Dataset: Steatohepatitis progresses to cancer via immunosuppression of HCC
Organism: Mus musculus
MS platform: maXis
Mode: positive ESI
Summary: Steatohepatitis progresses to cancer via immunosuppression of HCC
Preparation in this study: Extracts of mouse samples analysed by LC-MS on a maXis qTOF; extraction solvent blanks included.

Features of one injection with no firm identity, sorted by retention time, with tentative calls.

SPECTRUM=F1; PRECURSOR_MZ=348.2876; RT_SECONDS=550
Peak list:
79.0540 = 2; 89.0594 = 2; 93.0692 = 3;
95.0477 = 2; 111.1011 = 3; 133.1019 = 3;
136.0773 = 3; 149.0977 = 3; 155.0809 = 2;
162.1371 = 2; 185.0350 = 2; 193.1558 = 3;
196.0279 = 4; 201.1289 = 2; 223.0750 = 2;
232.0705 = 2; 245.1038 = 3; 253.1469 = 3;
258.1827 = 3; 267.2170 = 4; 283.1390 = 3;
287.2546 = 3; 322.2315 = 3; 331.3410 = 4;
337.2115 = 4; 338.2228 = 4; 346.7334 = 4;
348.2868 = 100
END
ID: The ion is C20H39NNaO2+. This ion alone may not settle the call.

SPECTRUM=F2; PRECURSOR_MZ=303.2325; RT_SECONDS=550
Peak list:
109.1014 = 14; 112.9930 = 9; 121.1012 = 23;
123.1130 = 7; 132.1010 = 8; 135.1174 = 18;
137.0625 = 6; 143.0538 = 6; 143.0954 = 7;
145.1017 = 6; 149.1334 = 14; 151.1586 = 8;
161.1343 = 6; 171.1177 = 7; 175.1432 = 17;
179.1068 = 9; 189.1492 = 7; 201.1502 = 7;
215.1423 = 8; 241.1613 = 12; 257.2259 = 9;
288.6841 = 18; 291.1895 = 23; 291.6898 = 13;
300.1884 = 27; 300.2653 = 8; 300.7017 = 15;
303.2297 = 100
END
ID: The ion is C20H31O2+.

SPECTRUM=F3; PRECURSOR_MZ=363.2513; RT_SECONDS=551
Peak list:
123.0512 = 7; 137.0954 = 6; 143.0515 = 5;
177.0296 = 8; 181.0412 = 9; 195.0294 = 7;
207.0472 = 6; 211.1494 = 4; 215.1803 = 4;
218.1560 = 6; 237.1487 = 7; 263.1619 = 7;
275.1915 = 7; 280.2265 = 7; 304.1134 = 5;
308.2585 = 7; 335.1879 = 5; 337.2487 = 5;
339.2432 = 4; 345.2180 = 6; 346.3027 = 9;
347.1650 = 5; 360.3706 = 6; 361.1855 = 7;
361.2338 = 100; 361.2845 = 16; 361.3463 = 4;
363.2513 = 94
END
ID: Best ion formula, uncertain: C20H36NaO4+. A better scan would help confirm this.

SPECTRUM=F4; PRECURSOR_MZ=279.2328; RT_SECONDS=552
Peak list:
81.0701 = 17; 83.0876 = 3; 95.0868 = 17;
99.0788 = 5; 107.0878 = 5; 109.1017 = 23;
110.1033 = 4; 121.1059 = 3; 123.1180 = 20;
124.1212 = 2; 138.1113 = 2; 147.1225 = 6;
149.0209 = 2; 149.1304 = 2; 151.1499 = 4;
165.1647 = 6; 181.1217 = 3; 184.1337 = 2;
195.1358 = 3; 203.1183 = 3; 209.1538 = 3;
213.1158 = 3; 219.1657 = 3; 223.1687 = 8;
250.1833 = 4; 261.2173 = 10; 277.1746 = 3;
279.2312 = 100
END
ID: Likely formula C18H30O2 ([M+H]+, ion C18H31O2+). Confidence 0.74.
Peak assignments: 81.0701 = C6H9+; 95.0868 = C7H11+; 109.1017 = C8H13+; 123.1180 = C9H15+; 165.1647 = C12H21+; 181.1217 = C11H17O2+; 209.1538 = C13H21O2+; 223.1687 = C14H23O2+; 279.2312 = C18H31O2+ (precursor)

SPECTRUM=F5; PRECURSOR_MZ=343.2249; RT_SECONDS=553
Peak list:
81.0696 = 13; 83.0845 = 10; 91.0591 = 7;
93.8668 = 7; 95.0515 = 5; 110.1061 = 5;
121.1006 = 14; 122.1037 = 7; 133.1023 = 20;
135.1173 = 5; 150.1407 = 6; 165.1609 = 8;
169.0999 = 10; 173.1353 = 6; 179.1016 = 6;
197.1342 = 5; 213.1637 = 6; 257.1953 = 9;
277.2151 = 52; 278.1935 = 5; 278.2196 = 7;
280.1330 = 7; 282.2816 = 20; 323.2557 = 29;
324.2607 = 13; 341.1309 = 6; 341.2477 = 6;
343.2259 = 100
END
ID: Likely formula C20H32O3 ([M+Na]+, ion C20H32NaO3+). A better scan would help confirm this. Confidence 0.71.
Peak assignments: 81.0696 = C6H9+; 83.0845 = C6H11+; 121.1006 = C9H13+; 133.1023 = C10H13+; 135.1173 = C10H15+; 213.1637 = C16H21+; 343.2259 = C20H32NaO3+ (precursor)

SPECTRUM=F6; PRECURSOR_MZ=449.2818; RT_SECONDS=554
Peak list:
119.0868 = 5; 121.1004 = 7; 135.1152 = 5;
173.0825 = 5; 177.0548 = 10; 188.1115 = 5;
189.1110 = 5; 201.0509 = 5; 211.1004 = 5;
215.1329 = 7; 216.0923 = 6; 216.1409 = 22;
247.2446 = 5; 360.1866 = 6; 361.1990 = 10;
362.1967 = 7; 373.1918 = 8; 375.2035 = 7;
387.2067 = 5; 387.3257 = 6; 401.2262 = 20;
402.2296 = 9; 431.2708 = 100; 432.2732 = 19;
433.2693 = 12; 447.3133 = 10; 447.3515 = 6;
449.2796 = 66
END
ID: Best ion formula, uncertain: C28H37N2O3+. A better scan would help confirm this. Confidence 0.90.
Peak assignments: 119.0868 = C9H11+; 121.1004 = C9H13+; 177.0548 = C10H9O3+; 247.2446 = C18H31+; 387.2067 = C25H27N2O2+; 401.2262 = C26H29N2O2+; 431.2708 = C28H35N2O2+; 449.2796 = C28H37N2O3+ (precursor)

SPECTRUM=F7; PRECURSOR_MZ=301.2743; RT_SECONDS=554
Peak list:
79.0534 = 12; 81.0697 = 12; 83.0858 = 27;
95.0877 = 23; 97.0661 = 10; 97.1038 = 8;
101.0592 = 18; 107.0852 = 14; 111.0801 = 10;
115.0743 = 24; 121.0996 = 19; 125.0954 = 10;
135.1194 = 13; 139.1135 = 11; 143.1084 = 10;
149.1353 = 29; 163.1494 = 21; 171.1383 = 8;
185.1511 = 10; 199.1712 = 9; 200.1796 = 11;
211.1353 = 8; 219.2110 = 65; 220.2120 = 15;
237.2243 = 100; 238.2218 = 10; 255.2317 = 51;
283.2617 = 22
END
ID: Likely formula C18H36O3 ([M+H]+, ion C18H37O3+). Confidence 0.95.
Peak assignments: 79.0534 = C6H7+; 81.0697 = C6H9+; 83.0858 = C6H11+; 97.0661 = C6H9O+; 101.0592 = C5H9O2+; 107.0852 = C8H11+; 111.0801 = C7H11O+; 115.0743 = C6H11O2+; 125.0954 = C8H13O+; 163.1494 = C12H19+; 171.1383 = C10H19O2+; 199.1712 = C12H23O2+; 219.2110 = C16H27+; 255.2317 = C16H31O2+; 283.2617 = C18H35O2+
Chance of each structure for C18H36O3 [M+H]+: ethyl 10-hydroxyhexadecanoate, CCCCCCC(O)CCCCCCCCC(=O)OCC (0.06); ethyl 11-hydroxyhexadecanoate, CCCCCC(O)CCCCCCCCCC(=O)OCC (0.05); ethyl 16-hydroxyhexadecanoate, CCOC(=O)CCCCCCCCCCCCCCCO (0.04); something else (0.85)

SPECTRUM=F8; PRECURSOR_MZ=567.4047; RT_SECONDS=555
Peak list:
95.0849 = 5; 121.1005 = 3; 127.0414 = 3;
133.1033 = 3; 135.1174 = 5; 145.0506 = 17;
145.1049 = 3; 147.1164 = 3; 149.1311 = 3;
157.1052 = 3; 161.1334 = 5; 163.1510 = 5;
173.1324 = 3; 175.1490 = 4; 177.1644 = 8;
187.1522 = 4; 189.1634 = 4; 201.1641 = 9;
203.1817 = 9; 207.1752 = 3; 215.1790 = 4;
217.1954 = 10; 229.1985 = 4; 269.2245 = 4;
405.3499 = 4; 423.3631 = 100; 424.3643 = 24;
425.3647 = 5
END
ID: Best ion formula, uncertain: C36H55O5+. Confidence 0.88.
Peak assignments: 95.0849 = C7H11+; 135.1174 = C10H15+; 145.0506 = C6H9O4+; 161.1334 = C12H17+; 175.1490 = C13H19+; 177.1644 = C13H21+; 189.1634 = C14H21+; 201.1641 = C15H21+; 217.1954 = C16H25+; 405.3499 = C30H45+; 423.3631 = C30H47O+
Chance of each structure for C36H56O6 [M+H-H2O]+: CC1=C(O)C(=O)CC(OC2CC(C)(C)CC3C4=CCC5C6(C)CCC(O)C(C)(CO)C6CCC5(C)C4(C)CCC23C)O1 (0.14); something else (0.86)

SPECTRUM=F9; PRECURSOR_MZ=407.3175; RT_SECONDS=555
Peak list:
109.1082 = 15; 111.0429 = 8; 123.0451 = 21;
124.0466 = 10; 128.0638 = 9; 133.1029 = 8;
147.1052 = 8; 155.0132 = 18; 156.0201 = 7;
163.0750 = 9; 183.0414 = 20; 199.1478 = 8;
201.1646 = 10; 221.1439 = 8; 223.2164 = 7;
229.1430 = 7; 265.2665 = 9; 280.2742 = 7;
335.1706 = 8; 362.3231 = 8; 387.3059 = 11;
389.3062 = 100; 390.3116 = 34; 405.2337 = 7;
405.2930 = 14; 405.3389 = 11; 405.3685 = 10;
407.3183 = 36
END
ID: Best ion formula, uncertain: C25H43O4+. Confidence 0.84.
Peak assignments: 123.0451 = C7H7O2+; 133.1029 = C10H13+; 163.0750 = C10H11O2+; 199.1478 = C15H19+; 201.1646 = C15H21+; 229.1430 = C12H21O4+; 389.3062 = C25H41O3+; 407.3183 = C25H43O4+ (precursor)

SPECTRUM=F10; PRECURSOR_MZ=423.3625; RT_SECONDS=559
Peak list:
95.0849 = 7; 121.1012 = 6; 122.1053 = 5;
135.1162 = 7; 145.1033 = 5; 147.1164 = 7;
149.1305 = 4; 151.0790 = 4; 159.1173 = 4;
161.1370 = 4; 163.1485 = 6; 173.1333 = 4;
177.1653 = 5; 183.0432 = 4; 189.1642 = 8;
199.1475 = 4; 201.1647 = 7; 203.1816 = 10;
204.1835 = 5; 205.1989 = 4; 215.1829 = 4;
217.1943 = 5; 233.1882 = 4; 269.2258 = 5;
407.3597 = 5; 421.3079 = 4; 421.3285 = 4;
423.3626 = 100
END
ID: The ion is C30H47O+.

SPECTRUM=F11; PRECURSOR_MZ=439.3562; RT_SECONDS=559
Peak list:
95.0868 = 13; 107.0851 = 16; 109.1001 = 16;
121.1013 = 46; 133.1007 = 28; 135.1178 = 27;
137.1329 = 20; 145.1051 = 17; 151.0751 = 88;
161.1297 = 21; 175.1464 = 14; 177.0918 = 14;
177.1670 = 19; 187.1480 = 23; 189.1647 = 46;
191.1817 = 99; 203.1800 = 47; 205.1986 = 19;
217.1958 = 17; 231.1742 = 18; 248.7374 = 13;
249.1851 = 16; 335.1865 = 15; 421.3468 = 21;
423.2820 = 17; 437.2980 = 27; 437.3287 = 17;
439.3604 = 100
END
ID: The ion is C30H47O2+. Confidence 1.00.
Peak assignments: 95.0868 = C7H11+; 107.0851 = C8H11+; 109.1001 = C8H13+; 121.1013 = C9H13+; 133.1007 = C10H13+; 135.1178 = C10H15+; 137.1329 = C10H17+; 151.0751 = C9H11O2+; 177.0918 = C11H13O2+; 187.1480 = C14H19+; 189.1647 = C14H21+; 203.1800 = C15H23+; 217.1958 = C16H25+; 231.1742 = C16H23O+; 249.1851 = C16H25O2+; 421.3468 = C30H45O+; 439.3604 = C30H47O2+ (precursor)
Chance of each structure for C30H48O3 [M+H-H2O]+: Ursolic acid, CC1CCC2(C(=O)O)CCC3(C)C(=CCC4C5(C)CCC(O)C(C)(C)C5CCC43C)C2C1C (0.30); CC(C)C1CCC2C3=CCC4C5(C)CCC(O)C(C)(C)C5CCC4(C)C3(C)CCC21C(=O)O (0.08); Oleanolic acid, CC1(C)CCC2(C(=O)O)CCC3(C)C(=CCC4C5(C)CCC(O)C(C)(C)C5CCC43C)C2C1 (0.08); Katonic acid, CC1(C(=O)O)CCC2(C)CCC3(C)C(=CCC4C5(C)CCC(O)C(C)(C)C5CCC43C)C2C1 (0.07); Ursolic acid (Malol), CC1CC(C(=O)O)C2CCC3(C)C(=CCC4C5(C)CCC(O)C(C)(C)C5CCC43C)C2C1C (0.07); something else (0.40)

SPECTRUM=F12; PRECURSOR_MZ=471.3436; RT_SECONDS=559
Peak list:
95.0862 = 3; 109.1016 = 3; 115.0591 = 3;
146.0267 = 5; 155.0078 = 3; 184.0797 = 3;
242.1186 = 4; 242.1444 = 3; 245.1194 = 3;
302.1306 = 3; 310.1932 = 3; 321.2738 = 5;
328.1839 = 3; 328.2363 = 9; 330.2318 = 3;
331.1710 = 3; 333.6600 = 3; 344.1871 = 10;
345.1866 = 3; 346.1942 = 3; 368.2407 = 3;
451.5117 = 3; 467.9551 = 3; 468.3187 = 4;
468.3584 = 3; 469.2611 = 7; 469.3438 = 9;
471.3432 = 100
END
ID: Small ions: 109.1016 C8H13+, 95.0862 C7H11+.

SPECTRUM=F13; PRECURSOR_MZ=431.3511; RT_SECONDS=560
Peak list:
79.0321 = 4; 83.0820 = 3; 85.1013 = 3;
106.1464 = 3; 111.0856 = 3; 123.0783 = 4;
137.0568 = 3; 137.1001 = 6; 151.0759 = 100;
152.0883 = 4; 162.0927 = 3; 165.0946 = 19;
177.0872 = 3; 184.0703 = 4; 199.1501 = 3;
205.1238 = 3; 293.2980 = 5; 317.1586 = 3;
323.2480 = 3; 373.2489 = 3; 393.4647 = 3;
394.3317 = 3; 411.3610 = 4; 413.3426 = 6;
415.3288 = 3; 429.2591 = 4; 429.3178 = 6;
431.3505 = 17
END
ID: Best ion formula, uncertain: C28H47O3+. Confidence 0.58.
Peak assignments: 151.0759 = C9H11O2+; 413.3426 = C28H45O2+; 431.3505 = C28H47O3+ (precursor)

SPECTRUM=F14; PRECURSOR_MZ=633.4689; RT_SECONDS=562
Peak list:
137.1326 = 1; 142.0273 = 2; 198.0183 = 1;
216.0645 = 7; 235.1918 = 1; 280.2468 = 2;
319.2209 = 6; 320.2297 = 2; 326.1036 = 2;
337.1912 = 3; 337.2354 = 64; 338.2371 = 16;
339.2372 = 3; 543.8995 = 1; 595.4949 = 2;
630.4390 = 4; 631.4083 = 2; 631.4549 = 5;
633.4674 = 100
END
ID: Best ion formula, uncertain: C36H66NaO7+. Confidence 0.71.
Chance of each structure for C36H66O7 [M+Na]+: CCCCCC=CCC(O)C(O)CCCCCCCC(=O)OC(CCCCCCCC(=O)O)C(O)CC=CCCCCC (in silico) (0.06); CCCCCC=CCC(O)C(O)CCCCCCCC(=O)OC(CC=CCCCCC)C(O)CCCCCCCC(=O)O (in silico) (0.03); CCCCCCC(O)CC=CCCCCCCC(O)C(=O)OC(CCCCCCC=CCC(O)CCCCCC)C(=O)O (in silico) (0.03); something else (0.88)

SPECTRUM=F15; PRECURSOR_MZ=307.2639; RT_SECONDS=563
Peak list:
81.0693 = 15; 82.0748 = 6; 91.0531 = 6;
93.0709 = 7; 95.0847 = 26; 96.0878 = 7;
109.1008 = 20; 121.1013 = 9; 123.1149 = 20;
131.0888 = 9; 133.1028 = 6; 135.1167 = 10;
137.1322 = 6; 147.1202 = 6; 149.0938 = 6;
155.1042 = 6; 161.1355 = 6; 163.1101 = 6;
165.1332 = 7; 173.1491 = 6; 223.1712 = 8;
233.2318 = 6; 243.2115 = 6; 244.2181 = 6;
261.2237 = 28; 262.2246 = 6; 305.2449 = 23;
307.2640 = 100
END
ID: Probably FA 18:3 ethyl ester, C20H34O2, as [M+H]+.

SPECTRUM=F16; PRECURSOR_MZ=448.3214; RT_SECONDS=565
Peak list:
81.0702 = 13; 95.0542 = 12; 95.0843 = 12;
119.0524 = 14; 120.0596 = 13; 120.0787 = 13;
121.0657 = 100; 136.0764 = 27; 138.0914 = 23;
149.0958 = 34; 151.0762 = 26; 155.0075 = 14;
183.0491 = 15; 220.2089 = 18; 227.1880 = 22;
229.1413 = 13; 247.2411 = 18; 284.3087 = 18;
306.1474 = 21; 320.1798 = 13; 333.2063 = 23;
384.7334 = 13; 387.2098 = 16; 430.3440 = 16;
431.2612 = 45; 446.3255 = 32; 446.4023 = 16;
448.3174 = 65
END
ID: Small ions: 81.0702 C6H9+.

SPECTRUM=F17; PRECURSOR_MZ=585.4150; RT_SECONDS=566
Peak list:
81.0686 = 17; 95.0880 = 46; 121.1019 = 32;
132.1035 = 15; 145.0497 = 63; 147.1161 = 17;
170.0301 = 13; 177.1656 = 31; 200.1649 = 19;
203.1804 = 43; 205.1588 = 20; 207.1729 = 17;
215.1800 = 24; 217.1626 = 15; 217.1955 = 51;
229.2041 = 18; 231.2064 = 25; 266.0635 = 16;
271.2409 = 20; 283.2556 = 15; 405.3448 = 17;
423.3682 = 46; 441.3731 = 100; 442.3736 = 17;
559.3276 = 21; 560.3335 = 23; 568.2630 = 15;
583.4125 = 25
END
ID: Tentatively Bevirimat, C=C(C)C1CCC2(C(=O)O)CCC3(C)C(CCC4C5(C)CCC(OC(=O)CC(C)(C)C(=O)O)C(C)(C)C5CCC43C)C12 (C36H56O6, [M+H]+).

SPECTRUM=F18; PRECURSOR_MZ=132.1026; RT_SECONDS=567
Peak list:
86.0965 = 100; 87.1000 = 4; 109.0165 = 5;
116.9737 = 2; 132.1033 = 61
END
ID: Tentatively Leucine, CC(C)CC(N)C(=O)O or a related isomer (C6H13NO2, [M+H]+). Confidence 0.60.
Peak assignments: 86.0965 = C5H12N+; 132.1033 = C6H14NO2+ (precursor)
Chance of each structure for C6H13NO2 [M+H]+: Leucine, CC(C)CC(N)C(=O)O (0.60); Isoleucine, CCC(C)C(N)C(=O)O (0.09); something else (0.31)

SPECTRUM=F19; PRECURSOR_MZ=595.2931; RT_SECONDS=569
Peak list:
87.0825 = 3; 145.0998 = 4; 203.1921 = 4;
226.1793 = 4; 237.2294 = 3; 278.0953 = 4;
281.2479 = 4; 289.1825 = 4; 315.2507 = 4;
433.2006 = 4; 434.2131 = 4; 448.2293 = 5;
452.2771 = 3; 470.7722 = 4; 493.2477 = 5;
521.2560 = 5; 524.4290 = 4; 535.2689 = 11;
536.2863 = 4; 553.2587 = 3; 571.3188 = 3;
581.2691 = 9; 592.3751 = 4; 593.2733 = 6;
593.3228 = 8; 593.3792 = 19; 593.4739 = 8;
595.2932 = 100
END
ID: Best ion formula, uncertain: C35H39N4O5+. A better scan would help confirm this.
